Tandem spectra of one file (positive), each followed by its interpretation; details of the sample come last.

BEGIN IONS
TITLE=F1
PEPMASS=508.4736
508.4670 17
490.4590 100 C32H60NO2+ (loss of H2O)
472.4518 15 C32H58NO+ (loss of 2 H2O)
460.4393 3
280.2627 9 C18H34NO+
264.2675 12 C18H34N+
262.2532 74 C18H32N+
250.2522 6 C17H32N+
236.2400 11
END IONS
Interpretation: Ion formula probably C32H62NO3+. This scan alone may not settle the call. Eluted at 344 s.

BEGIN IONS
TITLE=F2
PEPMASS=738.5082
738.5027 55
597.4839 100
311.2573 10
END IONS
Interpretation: The ion is C41H73NO8P+. This scan alone may not settle the call. Eluted at 355 s.

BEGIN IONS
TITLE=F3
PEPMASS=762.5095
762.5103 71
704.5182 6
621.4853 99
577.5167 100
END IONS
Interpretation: Ion formula probably C43H73NO8P+. This scan alone may not settle the call. Eluted at 351 s.

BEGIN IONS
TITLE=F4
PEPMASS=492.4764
492.4763 100 C32H62NO2+ (precursor)
475.2893 4
474.4629 12
462.4716 3 C31H60NO+ (loss of CH2O)
462.4586 5
363.1678 3
282.2890 2
282.2731 3
264.2910 5
264.2692 36 C18H34N+
254.2464 6 C16H32NO+
252.2724 5
236.2360 56 C16H30N+
228.2401 3
224.2353 5
END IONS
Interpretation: Ion formula probably C32H62NO2+. This ion alone may not settle the call. Eluted at 375 s.

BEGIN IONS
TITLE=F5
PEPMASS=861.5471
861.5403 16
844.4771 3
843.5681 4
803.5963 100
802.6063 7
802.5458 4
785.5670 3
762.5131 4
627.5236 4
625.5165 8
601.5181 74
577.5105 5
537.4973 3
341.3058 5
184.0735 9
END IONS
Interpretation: Ion formula probably C45H82O13P+. Eluted at 343 s.

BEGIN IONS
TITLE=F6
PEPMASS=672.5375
672.5394 42 C38H74NO8+ (precursor)
654.5293 100 C38H72NO7+ (loss of H2O)
510.4849 6 C32H64NO3+
492.4769 50 C32H62NO2+
476.4817 4
474.4666 13 C32H60NO+
462.4662 3
264.2692 24 C18H34N+
236.2374 27 C16H30N+
END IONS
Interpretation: Likely the lipid HexCer 32:1;O2 (C38H73NO8, [M+H]+). Eluted at 332 s.

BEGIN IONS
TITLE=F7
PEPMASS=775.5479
757.5430 6 C42H78O9P+ (loss of H2O)
717.5228 11
603.5312 3
590.5213 17
339.2895 100 C21H39O3+
185.0768 4
184.0733 25
END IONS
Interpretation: Ion formula probably C42H80O10P+. Eluted at 338 s.

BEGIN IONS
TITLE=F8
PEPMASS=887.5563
887.5599 24 C47H84O13P+ (precursor)
829.6161 7
811.6038 6
693.5261 11
627.5320 100
339.2894 6 C21H39O3+
184.0733 4
END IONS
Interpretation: Tentatively the lipid PI 38:4 (C47H83O13P, [M+H]+). Eluted at 349 s.

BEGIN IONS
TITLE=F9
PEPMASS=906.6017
906.6028 14 C47H89NO13P+ (precursor)
889.5765 13 C47H86O13P+ (loss of NH3)
807.5720 3
629.5466 100
END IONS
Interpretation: Tentatively the lipid PI 38:3 (C47H85O13P, [M+NH4]+). Eluted at 369 s.

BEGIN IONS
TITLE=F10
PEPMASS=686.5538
686.5553 41 C39H76NO8+ (precursor)
668.5450 100 C39H74NO7+ (loss of H2O)
524.5037 8 C33H66NO3+
506.4922 50 C33H64NO2+
488.4835 12 C33H62NO+
476.4809 3
268.2630 4 C17H34NO+
264.2676 5 C18H34N+
250.2533 42 C17H32N+
238.2535 3
END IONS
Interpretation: Tentatively the lipid HexCer 33:1;O2 (C39H75NO8, [M+H]+). Eluted at 352 s.

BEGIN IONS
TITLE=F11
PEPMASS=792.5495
792.5519 100 C45H79NO8P+ (precursor)
775.5482 1
603.5327 19
339.2884 1 C21H39O3+
184.0741 23 C5H15NO4P+
END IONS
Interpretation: Ion formula probably C45H79NO8P+. This scan alone may not settle the call. Eluted at 353 s.

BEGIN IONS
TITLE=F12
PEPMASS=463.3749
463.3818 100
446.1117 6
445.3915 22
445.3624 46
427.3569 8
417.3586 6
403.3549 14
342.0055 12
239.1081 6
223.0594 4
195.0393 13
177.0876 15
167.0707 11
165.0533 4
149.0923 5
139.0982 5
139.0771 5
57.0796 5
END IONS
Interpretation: Ion formula probably C29H51O4+. Eluted at 327 s.

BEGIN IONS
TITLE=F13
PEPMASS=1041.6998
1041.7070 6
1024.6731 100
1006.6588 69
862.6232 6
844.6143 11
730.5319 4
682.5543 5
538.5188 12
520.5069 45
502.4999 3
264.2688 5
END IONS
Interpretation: Ion C52H101N2O18+, likely [M+NH4]+ of C52H97NO18; structure open. Eluted at 344 s.

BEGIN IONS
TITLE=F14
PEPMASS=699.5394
699.5389 100 C37H77N2NaO6P+ (precursor)
640.4655 33 C34H68NNaO6P+ (loss of C3H9N)
516.4732 16
494.4923 1 C32H64NO2+
146.9816 1
END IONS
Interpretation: Ion C37H77N2NaO6P+, likely [M+Na]+ of C37H77N2O6P; structure open. Eluted at 332 s.

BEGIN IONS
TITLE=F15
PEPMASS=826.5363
823.9366 4
808.5798 94
768.5516 4
767.5159 4
767.4592 24 C43H69NaO8P+ (loss of C3H9N)
643.4698 23
184.0739 100
END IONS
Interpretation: Ion formula probably C46H78NNaO8P+. This scan alone may not settle the call. Eluted at 343 s.

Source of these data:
Organism: Homo sapiens
Method: positive mode QTOF
Strain: HepG2
Material: cultured liver cells
Data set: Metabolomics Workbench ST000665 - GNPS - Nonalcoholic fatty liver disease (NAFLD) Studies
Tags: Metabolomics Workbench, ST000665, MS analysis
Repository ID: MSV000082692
